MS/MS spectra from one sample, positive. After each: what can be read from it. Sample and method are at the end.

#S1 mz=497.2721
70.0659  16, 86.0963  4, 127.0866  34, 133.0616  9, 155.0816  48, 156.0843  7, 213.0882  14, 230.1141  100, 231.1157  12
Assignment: [M+H]+ of C22H36N6O7; a weak lead is CCC(C)C(NC(=O)C1CCCN1C(=O)CN)C(=O)N1CCCC1C(=O)NC(CC(N)=O)C(=O)O or something close to it. (p = 0.52). RT 2.3 min.
Fragment ions: 70.0659: C4H8N+ | 86.0963: C5H12N+ | 127.0866: C6H11N2O+ | 133.0616: C4H9N2O3+ | 155.0816: C7H11N2O2+ | 230.1141: C9H16N3O4+
Chance of each structure for C22H36N6O7 [M+H]+: CCC(C)C(NC(=O)C1CCCN1C(=O)CN)C(=O)N1CCCC1C(=O)NC(CC(N)=O)C(=O)O (0.30) | CC(C)CC(NC(=O)C1CCCN1C(=O)CN)C(=O)N1CCCC1C(=O)NC(CC(N)=O)C(=O)O (in silico) (0.10) | other (0.60)

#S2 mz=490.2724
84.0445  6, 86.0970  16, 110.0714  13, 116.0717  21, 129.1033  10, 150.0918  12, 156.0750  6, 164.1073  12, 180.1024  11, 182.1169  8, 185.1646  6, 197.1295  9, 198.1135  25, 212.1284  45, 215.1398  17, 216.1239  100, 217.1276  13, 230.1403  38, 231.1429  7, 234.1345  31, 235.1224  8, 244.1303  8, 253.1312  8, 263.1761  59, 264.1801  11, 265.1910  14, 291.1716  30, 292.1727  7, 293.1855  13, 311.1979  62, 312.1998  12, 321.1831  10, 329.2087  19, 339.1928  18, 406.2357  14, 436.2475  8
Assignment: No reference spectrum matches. Formula: undetermined. Fragments with one fitting formula: 129.1033 C6H13N2O+, 116.0717 C5H10NO2+, 110.0714 C5H8N3+, 86.0970 C5H12N+, 84.0445 C4H6NO+. RT 2.4 min.

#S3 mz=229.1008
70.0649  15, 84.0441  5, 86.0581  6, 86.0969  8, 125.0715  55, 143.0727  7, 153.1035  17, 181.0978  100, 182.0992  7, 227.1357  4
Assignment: [M+H]+ of C10H16N2O2S; a weak lead is cyclo(methionylpropyl), CSCCC1NC(=O)C2CCCN2C1=O or something close to it. (p = 0.58). RT 2.3 min.
Fragment ions: 70.0649: C4H8N+ | 84.0441: C4H6NO+ | 86.0969: C5H12N+ | 125.0715: C6H9N2O+ | 153.1035: C8H13N2O+ (C2H4OS lost) | 181.0978: C9H13N2O2+ (CH4S lost)
Chance of each structure for C10H16N2O2S [M+H]+: cyclo(methionylpropyl), CSCCC1NC(=O)C2CCCN2C1=O (0.58) | other (0.42)

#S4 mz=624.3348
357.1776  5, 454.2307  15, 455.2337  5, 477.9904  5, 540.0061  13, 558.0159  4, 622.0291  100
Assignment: Best ion formula, uncertain: C28H46N7O9+. Some main peaks are unassigned, so the spectrum may be mixed. RT 2.4 min.

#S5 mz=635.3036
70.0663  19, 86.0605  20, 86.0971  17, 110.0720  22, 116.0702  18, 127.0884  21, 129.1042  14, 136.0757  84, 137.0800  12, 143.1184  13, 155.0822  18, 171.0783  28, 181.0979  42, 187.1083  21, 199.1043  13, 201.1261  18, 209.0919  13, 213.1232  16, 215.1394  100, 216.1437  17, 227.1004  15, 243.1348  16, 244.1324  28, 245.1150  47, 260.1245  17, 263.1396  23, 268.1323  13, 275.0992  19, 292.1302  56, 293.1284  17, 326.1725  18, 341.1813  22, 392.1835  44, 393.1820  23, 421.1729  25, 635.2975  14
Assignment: Best ion formula, uncertain: C29H43N6O10+. (p = 0.70). RT 2.5 min.
Fragment ions: 70.0663: C4H8N+ | 86.0605: C4H8NO+ | 86.0971: C5H12N+ | 110.0720: C5H8N3+ | 116.0702: C5H10NO2+ | 136.0757: C8H10NO+ | 143.1184: C7H15N2O+ | 155.0822: C7H11N2O2+ | 181.0979: C9H13N2O2+ | 187.1083: C8H15N2O3+ | 199.1043: C4H15N4O5+ | 201.1261: C12H15N3+• | 209.0919: C10H13N2O3+ | 213.1232: C10H17N2O3+ | 215.1394: C10H19N2O3+ | 260.1245: C10H18N3O5+ | 263.1396: C14H19N2O3+ | 292.1302: C14H18N3O4+ | 293.1284: C18H17N2O2+ | 326.1725: C15H24N3O5+ | 392.1835: C19H26N3O6+ | 393.1820: C23H25N2O4+ | 421.1729: C19H25N4O7+

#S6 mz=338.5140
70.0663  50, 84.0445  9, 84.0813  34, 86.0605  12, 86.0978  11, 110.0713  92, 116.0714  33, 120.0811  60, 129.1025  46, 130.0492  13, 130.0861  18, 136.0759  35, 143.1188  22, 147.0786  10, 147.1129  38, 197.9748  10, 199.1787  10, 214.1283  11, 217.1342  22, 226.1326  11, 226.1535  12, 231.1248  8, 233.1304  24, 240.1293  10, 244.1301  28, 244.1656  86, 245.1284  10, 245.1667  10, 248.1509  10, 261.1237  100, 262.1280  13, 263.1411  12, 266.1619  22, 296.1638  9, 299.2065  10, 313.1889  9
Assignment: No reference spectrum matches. Formula: undetermined. Fragments with one fitting formula: 120.0811 C8H10N+, 116.0714 C5H10NO2+, 110.0713 C5H8N3+, 86.0605 C4H8NO+, 84.0813 C5H10N+, 84.0445 C4H6NO+. RT 2.5 min.

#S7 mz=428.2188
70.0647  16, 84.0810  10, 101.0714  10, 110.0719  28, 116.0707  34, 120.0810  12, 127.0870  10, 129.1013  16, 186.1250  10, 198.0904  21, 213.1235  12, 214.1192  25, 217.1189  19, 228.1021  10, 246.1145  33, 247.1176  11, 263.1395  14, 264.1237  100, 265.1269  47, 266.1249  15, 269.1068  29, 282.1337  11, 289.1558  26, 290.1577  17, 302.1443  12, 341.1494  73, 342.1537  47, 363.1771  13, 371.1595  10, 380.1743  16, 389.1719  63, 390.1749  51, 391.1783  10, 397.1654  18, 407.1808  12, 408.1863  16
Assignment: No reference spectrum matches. Formula: undetermined. Fragments with one fitting formula: 127.0870 C6H11N2O+, 120.0810 C8H10N+, 116.0707 C5H10NO2+, 101.0714 C4H9N2O+, 84.0810 C5H10N+, 70.0647 C4H8N+. RT 2.5 min.

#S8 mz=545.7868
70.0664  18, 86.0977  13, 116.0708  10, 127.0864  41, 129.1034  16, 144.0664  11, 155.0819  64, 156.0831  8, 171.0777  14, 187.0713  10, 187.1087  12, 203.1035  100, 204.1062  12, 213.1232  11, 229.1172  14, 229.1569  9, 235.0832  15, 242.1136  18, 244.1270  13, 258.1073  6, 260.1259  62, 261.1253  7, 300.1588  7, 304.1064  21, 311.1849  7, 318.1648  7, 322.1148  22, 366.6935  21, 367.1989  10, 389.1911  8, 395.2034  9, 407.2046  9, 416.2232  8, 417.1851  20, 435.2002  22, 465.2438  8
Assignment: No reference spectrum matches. Formula: undetermined. Fragments with one fitting formula: 144.0664 C6H10NO3+, 129.1034 C6H13N2O+, 116.0708 C5H10NO2+. RT 2.4 min.

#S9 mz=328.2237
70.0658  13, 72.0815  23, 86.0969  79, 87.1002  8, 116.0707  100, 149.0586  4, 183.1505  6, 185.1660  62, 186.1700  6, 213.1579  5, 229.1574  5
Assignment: [M+H]+ of C16H29N3O4; a weak lead is Leu-Val-Pro, CC(C)CC(N)C(=O)NC(C(=O)N1CCCC1C(=O)O)C(C)C or something close to it. (p = 0.52). RT 2.3 min.
Fragment ions: 70.0658: C4H8N+ | 72.0815: C4H10N+ | 86.0969: C5H12N+ | 116.0707: C5H10NO2+ | 183.1505: C10H19N2O+ | 185.1660: C10H21N2O+
Chance of each structure for C16H29N3O4 [M+H]+: Ile-Val-Pro, CCC(C)C(N)C(=O)NC(C(=O)N1CCCC1C(=O)O)C(C)C (0.10) | Val-Ile-Pro, CCC(C)C(NC(=O)C(N)C(C)C)C(=O)N1CCCC1C(=O)O (0.08) | Leu-Val-Pro, CC(C)CC(N)C(=O)NC(C(=O)N1CCCC1C(=O)O)C(C)C (0.06) | Val-Leu-Pro, CC(C)CC(NC(=O)C(N)C(C)C)C(=O)N1CCCC1C(=O)O (0.04) | other (0.72)

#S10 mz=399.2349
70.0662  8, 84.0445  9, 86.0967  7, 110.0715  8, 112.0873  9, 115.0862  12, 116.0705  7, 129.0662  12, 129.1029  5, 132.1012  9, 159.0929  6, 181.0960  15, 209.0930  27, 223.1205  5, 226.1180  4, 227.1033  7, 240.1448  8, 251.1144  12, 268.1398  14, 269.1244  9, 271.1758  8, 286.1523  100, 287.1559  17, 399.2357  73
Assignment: Ion C17H31N6O5+, likely [M+H]+ of C17H30N6O5; structure open. (p = 0.78). RT 2.2 min.
Fragment ions: 70.0662: C4H8N+ | 84.0445: C4H6NO+ | 86.0967: C5H12N+ | 110.0715: C5H8N3+ | 112.0873: C5H10N3+ | 115.0862: C5H11N2O+ | 116.0705: C5H10NO2+ | 129.0662: C5H9N2O2+ | 129.1029: C6H13N2O+ | 159.0929: C10H11N2+ | 209.0930: C10H13N2O3+ | 223.1205: C10H15N4O2+ | 227.1033: C10H15N2O4+ | 240.1448: C10H18N5O2+ | 251.1144: C11H15N4O3+ | 268.1398: C11H18N5O3+ | 269.1244: C11H17N4O4+ | 271.1758: C12H23N4O3+ | 286.1523: C11H20N5O4+ | 399.2357: precursor

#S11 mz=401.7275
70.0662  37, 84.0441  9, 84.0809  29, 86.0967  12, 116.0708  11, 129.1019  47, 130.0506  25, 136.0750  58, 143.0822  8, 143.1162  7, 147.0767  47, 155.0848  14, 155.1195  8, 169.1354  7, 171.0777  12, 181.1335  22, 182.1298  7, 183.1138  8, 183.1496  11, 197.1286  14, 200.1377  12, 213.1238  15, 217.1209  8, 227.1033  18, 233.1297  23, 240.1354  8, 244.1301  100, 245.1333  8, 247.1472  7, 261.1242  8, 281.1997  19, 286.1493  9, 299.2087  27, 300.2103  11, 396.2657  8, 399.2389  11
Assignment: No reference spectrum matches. Formula: undetermined. Fragments with one fitting formula: 147.0767 C5H11N2O3+, 130.0506 C5H8NO3+, 116.0708 C5H10NO2+, 86.0967 C5H12N+, 84.0809 C5H10N+, 84.0441 C4H6NO+, 70.0662 C4H8N+. RT 2.4 min.

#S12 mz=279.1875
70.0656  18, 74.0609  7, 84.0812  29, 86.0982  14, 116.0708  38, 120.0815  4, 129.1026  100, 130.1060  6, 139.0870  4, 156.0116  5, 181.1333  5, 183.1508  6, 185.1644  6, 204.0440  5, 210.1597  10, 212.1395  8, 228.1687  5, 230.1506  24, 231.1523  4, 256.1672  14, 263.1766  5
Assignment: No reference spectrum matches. Formula: undetermined. Fragments with one fitting formula: 84.0812 C5H10N+, 74.0609 C3H8NO+, 70.0656 C4H8N+. RT 2.4 min.

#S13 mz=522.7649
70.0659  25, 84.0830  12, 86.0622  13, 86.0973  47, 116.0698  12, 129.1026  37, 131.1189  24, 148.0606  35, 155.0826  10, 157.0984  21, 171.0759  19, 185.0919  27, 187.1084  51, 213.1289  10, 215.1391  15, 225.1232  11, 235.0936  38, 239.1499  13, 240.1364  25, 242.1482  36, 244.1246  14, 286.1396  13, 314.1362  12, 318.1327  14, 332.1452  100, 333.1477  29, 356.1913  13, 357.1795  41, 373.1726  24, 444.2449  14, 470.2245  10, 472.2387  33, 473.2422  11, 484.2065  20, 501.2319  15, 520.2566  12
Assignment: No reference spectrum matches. Formula: undetermined. Fragments with one fitting formula: 131.1189 C6H15N2O+, 86.0973 C5H12N+, 70.0659 C4H8N+. RT 2.3 min.

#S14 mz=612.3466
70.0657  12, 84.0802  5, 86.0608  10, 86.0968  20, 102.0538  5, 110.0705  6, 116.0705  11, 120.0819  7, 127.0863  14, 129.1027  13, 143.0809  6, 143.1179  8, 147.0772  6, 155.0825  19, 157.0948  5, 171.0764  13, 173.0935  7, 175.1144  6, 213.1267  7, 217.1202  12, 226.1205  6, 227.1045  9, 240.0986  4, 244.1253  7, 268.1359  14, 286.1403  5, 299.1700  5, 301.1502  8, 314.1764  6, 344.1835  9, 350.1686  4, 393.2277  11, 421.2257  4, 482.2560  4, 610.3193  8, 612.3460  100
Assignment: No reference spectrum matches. Formula: undetermined. Fragments with one fitting formula: 171.0764 C7H11N2O3+, 129.1027 C6H13N2O+, 120.0819 C8H10N+, 116.0705 C5H10NO2+, 86.0968 C5H12N+, 86.0608 C4H8NO+, 84.0802 C5H10N+, 70.0657 C4H8N+. RT 2.5 min.

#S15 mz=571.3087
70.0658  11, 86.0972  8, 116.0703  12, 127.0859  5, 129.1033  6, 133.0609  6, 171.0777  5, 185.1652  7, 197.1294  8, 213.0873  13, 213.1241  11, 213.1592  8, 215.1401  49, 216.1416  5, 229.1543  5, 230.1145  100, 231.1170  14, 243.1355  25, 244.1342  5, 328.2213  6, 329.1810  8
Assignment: Best ion formula, uncertain: C25H43N6O9+. (p = 0.57). RT 2.5 min.
Fragment ions: 70.0658: C4H8N+ | 86.0972: C5H12N+ | 116.0703: C5H10NO2+ | 129.1033: C6H13N2O+ | 133.0609: C4H9N2O3+ | 171.0777: C7H11N2O3+ | 185.1652: C10H21N2O+ | 197.1294: C10H17N2O2+ | 213.0873: C9H13N2O4+ | 213.1241: C10H17N2O3+ | 215.1401: C10H19N2O3+ | 229.1543: C11H21N2O3+ | 230.1145: C9H16N3O4+ | 244.1342: C15H18NO2+ | 328.2213: C11H30N5O6+
Chance of each structure for C25H42N6O9 [M+H]+: CCC(C)C(NC(=O)C(N)CCC(=O)O)C(=O)NC(C(=O)N1CCCC1C(=O)NC(CC(N)=O)C(=O)O)C(C)C (0.29) | other (0.71)

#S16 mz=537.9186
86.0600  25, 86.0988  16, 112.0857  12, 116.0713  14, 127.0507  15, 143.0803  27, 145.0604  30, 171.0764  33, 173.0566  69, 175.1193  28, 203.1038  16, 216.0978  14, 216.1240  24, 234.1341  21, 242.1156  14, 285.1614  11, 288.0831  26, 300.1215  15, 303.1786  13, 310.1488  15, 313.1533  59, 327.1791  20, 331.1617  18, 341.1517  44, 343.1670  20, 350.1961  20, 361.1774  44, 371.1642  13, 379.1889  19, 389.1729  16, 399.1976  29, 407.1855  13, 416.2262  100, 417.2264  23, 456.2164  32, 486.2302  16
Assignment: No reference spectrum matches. Formula: undetermined. Fragments with one fitting formula: 171.0764 C7H11N2O3+, 145.0604 C5H9N2O3+, 127.0507 C5H7N2O2+, 116.0713 C5H10NO2+, 86.0600 C4H8NO+. RT 2.2 min.

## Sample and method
Organism: Bacteroides vulgatus
Mass spectrometer: impact HD
Time: 48 h
Material: bacterial culture
Medium: diluted BHI
Setting: anaerobic
Treatment: no compound mix (control)
Extract: methanol-water (1:1)
Strain: ATCC 8482
Study: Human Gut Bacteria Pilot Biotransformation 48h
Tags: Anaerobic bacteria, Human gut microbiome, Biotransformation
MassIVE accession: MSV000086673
